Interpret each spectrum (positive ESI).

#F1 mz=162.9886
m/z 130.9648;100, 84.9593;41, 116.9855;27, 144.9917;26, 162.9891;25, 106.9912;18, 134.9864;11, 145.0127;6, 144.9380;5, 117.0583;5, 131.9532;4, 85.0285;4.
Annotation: Reads as inorganic or metal-containing ion. (p = 0.80). Retention 25.0 min.

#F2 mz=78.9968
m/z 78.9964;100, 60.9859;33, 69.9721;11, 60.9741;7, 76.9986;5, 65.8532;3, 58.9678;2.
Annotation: Reads as inorganic or metal-containing ion. (p = 0.80). Retention 24.9 min.

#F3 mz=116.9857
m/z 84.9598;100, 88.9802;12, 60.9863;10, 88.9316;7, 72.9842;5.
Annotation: Reads as inorganic or metal-containing ion. (p = 0.80). Retention 24.8 min.

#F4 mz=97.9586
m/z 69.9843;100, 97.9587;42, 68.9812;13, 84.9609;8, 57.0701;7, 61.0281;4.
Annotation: Reads as inorganic or metal-containing ion. A better scan would help confirm this. (p = 0.74). Retention 25.0 min.

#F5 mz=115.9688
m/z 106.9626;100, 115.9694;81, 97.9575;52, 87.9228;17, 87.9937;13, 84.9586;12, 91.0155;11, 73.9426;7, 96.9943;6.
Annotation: Reads as inorganic or metal-containing ion. (p = 0.80). Retention 24.9 min.

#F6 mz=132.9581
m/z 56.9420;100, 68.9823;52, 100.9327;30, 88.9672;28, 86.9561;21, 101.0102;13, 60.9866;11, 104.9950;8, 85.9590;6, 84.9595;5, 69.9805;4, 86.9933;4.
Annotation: Reads as inorganic or metal-containing ion. (p = 0.80). Retention 25.0 min.

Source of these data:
Mass spectrometer: 6545 Q-TOF LC/MS
Sample metadata: run type: blank
Study: Untargeted metabolomics of mice BALF (treatment of ARDS with EVs)
